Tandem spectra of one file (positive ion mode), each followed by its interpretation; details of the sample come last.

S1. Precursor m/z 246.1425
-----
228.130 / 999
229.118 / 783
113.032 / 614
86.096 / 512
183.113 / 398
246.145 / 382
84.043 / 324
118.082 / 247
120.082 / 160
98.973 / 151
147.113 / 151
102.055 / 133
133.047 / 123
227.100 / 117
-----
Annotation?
Tentative composition C10H20N3O4+. RT 0.5 min.
Annotated peaks: 229.118 C10H17N2O4+ (loss of NH3) | 183.113 C9H15N2O2+ (loss of CH5NO2) | 133.047 C5H9O4+ | 113.032 C4H5N2O2+ | 102.055 C4H8NO2+ | 86.096 C5H12N+ | 84.043 C4H6NO+

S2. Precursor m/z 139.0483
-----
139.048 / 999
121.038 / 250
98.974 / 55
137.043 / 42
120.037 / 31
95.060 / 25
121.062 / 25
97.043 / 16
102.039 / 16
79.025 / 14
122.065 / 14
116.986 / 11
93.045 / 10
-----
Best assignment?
C6H7N2O2+; most likely C6H6N2O2 as [M+H]+. No structure assigned. A better scan would help confirm this. RT 0.4 min.
Annotated peaks: 121.038 C6H5N2O+ (loss of H2O) | 95.060 C5H7N2+ (loss of CO2) | 93.045 C5H5N2+ (loss of CH2O2)
Ranked candidates for C6H6N2O2 [M+H]+: Urocanic acid, O=C(O)C=Cc1cnc[nH]1 0.32 | other 0.68

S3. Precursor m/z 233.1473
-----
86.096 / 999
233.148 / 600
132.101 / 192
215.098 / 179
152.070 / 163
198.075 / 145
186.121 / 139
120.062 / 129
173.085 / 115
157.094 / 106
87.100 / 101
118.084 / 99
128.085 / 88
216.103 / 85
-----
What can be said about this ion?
C10H21N2O4+; most likely C10H20N2O4 as [M+H]+. No structure assigned. Likely class: Carboxylic acids and derivatives. A better scan would help confirm this. RT 0.6 min.
Annotated peaks: 233.148 precursor | 157.094 C7H13N2O2+ (loss of C3H8O2) | 152.070 C8H10NO2+ (loss of C2H11NO2) | 132.101 C6H14NO2+ | 118.084 C5H12NO2+ | 86.096 C5H12N+

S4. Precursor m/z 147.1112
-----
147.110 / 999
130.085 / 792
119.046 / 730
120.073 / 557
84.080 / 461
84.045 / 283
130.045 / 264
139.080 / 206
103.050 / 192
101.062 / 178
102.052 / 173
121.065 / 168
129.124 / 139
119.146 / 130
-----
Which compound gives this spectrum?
Tentative composition C6H15N2O2+. RT 0.6 min.

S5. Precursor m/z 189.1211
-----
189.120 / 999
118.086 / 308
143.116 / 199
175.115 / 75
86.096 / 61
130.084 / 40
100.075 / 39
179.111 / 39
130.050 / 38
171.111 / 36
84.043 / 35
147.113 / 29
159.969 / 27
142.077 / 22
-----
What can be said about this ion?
C8H17N2O3+; most likely C8H16N2O3 as [M+H]+. No structure assigned. Likely class: Carboxylic acids and derivatives. RT 0.4 min.
Annotated peaks: 189.120 precursor | 171.111 C8H15N2O2+ (loss of H2O) | 143.116 C7H15N2O+ (loss of CH2O2) | 130.084 C6H12NO2+ (loss of C2H5NO) | 130.050 C5H8NO3+ (loss of C3H9N) | 118.086 C5H12NO2+ (loss of C3H5NO) | 100.075 C5H10NO+ (loss of C3H7NO2) | 86.096 C5H12N+ | 84.043 C4H6NO+
Ranked candidates for C8H16N2O3 [M+H]+: 2-(3-aminopropanoylamino)-3-methylbutanoic acid, CC(C)C(NC(=O)CCN)C(=O)O 0.21 | Ala-Val, CC(N)C(=O)NC(C(=O)O)C(C)C 0.05 | other 0.74

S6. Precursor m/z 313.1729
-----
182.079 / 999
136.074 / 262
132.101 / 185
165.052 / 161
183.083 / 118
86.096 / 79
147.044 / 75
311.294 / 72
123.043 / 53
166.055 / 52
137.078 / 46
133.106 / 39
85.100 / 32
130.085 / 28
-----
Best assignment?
Candidate ion formulas, none certain: C15H25N2O5+ (76% of fragment height). Low-mass fragments fit 86.096 C5H12N+. RT 0.6 min.

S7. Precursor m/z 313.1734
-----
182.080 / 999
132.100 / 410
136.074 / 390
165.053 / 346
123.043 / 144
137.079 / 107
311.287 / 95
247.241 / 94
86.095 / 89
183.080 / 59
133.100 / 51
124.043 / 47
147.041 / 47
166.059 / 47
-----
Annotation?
Candidate ion formulas, none certain: C15H25N2O5+ (73% of fragment height). Low-mass fragments fit 86.095 C5H12N+. RT 0.6 min.

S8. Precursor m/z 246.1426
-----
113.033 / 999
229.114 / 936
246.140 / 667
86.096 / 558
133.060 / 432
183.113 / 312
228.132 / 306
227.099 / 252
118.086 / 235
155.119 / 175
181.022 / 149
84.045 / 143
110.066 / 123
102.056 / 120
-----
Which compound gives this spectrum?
Tentative composition C10H20N3O4+. Likely class: Carboxylic acids and derivatives. RT 0.5 min.
Annotated peaks: 246.140 precursor | 229.114 C10H17N2O4+ (loss of NH3) | 228.132 C10H18N3O3+ (loss of H2O) | 133.060 C4H9N2O3+ | 118.086 C5H12NO2+ | 113.033 C4H5N2O2+ | 86.096 C5H12N+ | 84.045 C4H6NO+

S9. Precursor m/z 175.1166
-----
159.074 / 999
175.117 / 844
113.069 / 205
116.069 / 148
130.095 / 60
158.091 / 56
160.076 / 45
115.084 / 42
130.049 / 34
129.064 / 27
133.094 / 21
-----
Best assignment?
Ion formula C6H15N4O2+; adduct and structure open. RT 0.3 min.

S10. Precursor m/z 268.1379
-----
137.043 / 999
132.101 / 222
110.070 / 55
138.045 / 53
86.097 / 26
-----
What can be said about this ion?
Tentative composition C10H22NO7+. Another ion of the same compound would help confirm this. RT 0.5 min.
Annotated peaks: 137.043 C4H9O5+ | 132.101 C6H14NO2+

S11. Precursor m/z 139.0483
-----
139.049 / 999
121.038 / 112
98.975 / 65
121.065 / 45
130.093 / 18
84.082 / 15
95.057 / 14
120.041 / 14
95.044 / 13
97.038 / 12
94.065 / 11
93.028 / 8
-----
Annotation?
C6H7N2O2+; most likely C6H6N2O2 as [M+H]+. No structure assigned. RT 0.4 min.

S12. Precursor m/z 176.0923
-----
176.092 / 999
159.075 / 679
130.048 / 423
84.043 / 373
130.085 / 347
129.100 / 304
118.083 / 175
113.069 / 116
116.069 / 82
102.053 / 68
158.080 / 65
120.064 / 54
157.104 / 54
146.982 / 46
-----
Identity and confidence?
Ion formula C7H14NO4+; adduct and structure open. RT 0.4 min.

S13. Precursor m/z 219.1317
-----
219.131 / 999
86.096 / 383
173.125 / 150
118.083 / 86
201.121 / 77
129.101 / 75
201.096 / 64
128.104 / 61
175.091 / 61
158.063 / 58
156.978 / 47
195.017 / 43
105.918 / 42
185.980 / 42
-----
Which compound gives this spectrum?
C9H19N2O4+; most likely C9H18N2O4 as [M+H]+. No structure assigned. RT 0.4 min.

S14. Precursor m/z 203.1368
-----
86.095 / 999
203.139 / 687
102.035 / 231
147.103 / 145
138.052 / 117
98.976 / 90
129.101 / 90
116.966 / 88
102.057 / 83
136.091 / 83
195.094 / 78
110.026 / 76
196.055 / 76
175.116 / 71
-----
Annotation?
Low-mass fragments fit 86.095 C5H12N+. RT 0.6 min.

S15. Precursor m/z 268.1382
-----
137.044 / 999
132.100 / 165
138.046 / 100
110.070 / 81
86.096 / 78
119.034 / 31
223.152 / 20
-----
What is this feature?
Tentative composition C10H22NO7+. Another ion of the same compound would help confirm this. RT 0.4 min.
Annotated peaks: 137.044 C4H9O5+ | 132.100 C6H14NO2+ | 86.096 C5H12N+

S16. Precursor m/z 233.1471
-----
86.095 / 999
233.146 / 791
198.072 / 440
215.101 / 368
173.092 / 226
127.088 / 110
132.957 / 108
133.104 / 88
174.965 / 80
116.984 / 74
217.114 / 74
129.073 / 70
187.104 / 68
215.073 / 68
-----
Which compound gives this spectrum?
Tentative composition C10H21N2O4+. RT 0.5 min.

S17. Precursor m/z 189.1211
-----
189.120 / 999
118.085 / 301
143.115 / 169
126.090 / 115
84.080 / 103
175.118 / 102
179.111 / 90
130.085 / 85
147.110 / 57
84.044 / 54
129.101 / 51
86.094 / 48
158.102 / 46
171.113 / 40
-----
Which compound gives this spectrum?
C8H17N2O3+; most likely C8H16N2O3 as [M+H]+. No structure assigned. Likely class: Carboxylic acids and derivatives. A better scan would help confirm this. RT 0.4 min.
Annotated peaks: 189.120 precursor | 171.113 C8H15N2O2+ (loss of H2O) | 147.110 C6H15N2O2+ (loss of C2H2O) | 143.115 C7H15N2O+ (loss of CH2O2) | 130.085 C6H12NO2+ (loss of C2H5NO) | 129.101 C6H13N2O+ (loss of C2H4O2) | 126.090 C7H12NO+ (loss of CH5NO2) | 118.085 C5H12NO2+ (loss of C3H5NO) | 86.094 C5H12N+ | 84.080 C5H10N+ | 84.044 C4H6NO+
Ranked candidates for C8H16N2O3 [M+H]+: Ala-Val, CC(N)C(=O)NC(C(=O)O)C(C)C 0.12 | 2-(3-aminopropanoylamino)-3-methylbutanoic acid, CC(C)C(NC(=O)CCN)C(=O)O 0.10 | N-alpha-acetyllysine, CC(=O)NC(CCCCN)C(=O)O 0.03 | other 0.75

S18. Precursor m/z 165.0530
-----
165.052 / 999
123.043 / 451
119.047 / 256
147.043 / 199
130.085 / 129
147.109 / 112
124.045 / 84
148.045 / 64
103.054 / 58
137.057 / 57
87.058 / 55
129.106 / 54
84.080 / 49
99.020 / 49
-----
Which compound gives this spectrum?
Mass differences fit H2O to 147.043, CO to 137.057, C2H2O to 123.043, CH2O2 to 119.047. RT 0.5 min.

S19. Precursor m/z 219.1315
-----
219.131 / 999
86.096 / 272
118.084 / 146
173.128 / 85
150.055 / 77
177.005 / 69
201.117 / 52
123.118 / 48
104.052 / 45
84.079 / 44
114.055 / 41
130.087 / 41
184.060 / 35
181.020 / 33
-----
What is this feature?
C9H19N2O4+; most likely C9H18N2O4 as [M+H]+. No structure assigned. Likely class: Carboxylic acids and derivatives. A better scan would help confirm this. RT 0.4 min.
Annotated peaks: 219.131 precursor | 173.128 C8H17N2O2+ (loss of CH2O2) | 118.084 C5H12NO2+ | 114.055 C5H8NO2+ | 86.096 C5H12N+ | 84.079 C5H10N+

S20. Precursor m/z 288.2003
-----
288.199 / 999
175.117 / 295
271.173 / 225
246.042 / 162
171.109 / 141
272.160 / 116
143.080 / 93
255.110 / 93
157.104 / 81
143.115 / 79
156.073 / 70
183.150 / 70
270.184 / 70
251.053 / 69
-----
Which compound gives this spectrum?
Ion formula C12H26N5O3+; adduct and structure open. A better scan would help confirm this. RT 0.6 min.

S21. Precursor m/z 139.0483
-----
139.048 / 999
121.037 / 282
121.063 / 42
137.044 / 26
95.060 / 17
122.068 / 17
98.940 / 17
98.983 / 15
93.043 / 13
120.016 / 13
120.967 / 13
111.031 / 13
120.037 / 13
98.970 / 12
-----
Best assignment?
C6H7N2O2+; most likely C6H6N2O2 as [M+H]+. No structure assigned. A better scan would help confirm this. RT 0.4 min.
Annotated peaks: 139.048 precursor | 121.037 C6H5N2O+ (loss of H2O) | 95.060 C5H7N2+ (loss of CO2) | 93.043 C5H5N2+ (loss of CH2O2)
Ranked candidates for C6H6N2O2 [M+H]+: Urocanic acid, O=C(O)C=Cc1cnc[nH]1 0.32 | other 0.68

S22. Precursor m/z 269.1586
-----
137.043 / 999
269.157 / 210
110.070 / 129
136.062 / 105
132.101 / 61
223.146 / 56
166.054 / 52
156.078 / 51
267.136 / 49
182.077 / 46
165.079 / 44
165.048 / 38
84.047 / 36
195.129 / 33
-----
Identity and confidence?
[M+H]+ of C12H20N4O3; a weak lead is Histidinyl-Isoleucine, CCC(C)C(NC(=O)C(N)Cc1c[nH]cn1)C(=O)O or something close to it. Likely class: Carboxylic acids and derivatives. A better scan would help confirm this. RT 0.6 min.
Annotated peaks: 269.157 precursor | 156.078 C11H10N+ | 137.043 C5H5N4O+ | 132.101 C6H14NO2+ | 110.070 C5H8N3+
Ranked candidates for C12H20N4O3 [M+H]+: Histidinyl-Leucine, CC(C)CC(NC(=O)C(N)Cc1c[nH]cn1)C(=O)O 0.17 | Histidinyl-Isoleucine, CCC(C)C(NC(=O)C(N)Cc1c[nH]cn1)C(=O)O 0.11 | other 0.72

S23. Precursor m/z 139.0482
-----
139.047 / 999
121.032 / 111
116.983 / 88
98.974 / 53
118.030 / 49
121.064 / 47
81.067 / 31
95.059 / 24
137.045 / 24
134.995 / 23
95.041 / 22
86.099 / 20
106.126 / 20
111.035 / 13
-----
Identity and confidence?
Ion formula C6H7N2O2+; adduct and structure open. A better scan would help confirm this. RT 0.5 min.

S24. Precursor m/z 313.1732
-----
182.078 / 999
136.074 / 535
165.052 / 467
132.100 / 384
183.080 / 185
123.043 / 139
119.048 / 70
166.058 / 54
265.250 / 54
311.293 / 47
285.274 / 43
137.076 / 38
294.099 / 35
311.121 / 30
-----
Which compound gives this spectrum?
Candidate ion formulas, none certain: C15H25N2O5+ (71% of fragment height). RT 0.6 min.

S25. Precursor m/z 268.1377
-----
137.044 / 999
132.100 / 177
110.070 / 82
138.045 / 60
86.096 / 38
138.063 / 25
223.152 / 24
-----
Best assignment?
Tentative composition C10H22NO7+. Another ion of the same compound would help confirm this. RT 0.4 min.
Annotated peaks: 137.044 C4H9O5+ | 132.100 C6H14NO2+

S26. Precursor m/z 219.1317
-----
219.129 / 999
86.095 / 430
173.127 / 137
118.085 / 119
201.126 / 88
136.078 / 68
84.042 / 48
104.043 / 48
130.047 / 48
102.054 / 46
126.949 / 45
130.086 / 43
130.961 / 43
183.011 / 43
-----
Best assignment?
Candidate ion formulas, none certain: C9H19N2O4+ (40% of fragment height). Mass differences fit CH2O2 to 173.127. Low-mass fragments fit 118.085 C5H12NO2+, 102.054 C4H8NO2+, 86.095 C5H12N+. RT 0.4 min.

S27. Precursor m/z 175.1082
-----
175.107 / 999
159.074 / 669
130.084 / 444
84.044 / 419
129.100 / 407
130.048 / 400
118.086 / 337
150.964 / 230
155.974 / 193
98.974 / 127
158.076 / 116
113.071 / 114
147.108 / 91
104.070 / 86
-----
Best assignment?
Tentative composition C7H15N2O3+. RT 0.5 min.
Annotated peaks: 175.107 precursor | 159.074 C6H11N2O3+ (loss of CH4) | 130.084 C6H12NO2+ (loss of CH3NO) | 130.048 C5H8NO3+ (loss of C2H7N) | 129.100 C6H13N2O+ (loss of CH2O2) | 118.086 C5H12NO2+ (loss of C2H3NO) | 113.071 C5H9N2O+ (loss of C2H6O2) | 104.070 C4H10NO2+ (loss of C3H5NO) | 84.044 C4H6NO+ (loss of C3H9NO2)

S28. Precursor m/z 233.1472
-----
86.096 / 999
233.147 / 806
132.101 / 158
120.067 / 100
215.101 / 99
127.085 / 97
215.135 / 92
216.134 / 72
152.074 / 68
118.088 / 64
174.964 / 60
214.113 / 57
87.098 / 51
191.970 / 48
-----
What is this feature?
Tentative composition C10H21N2O4+. Likely class: Carboxylic acids and derivatives. RT 0.6 min.
Annotated peaks: 233.147 precursor | 215.135 C10H19N2O3+ (loss of H2O) | 132.101 C6H14NO2+ | 127.085 C6H11N2O+ | 86.096 C5H12N+

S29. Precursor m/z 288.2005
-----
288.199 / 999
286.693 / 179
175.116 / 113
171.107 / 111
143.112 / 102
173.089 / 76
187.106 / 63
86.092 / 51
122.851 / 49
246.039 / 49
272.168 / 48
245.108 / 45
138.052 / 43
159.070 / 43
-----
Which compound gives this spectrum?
Ion formula C12H26N5O3+; adduct and structure open. A better scan would help confirm this. RT 0.6 min.

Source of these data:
Organism: Mus musculus
MS platform: maXis
Preparation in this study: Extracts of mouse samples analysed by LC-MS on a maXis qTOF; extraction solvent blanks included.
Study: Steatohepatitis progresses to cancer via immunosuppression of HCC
Tags: HCC, NAFLD, NASH
Accession: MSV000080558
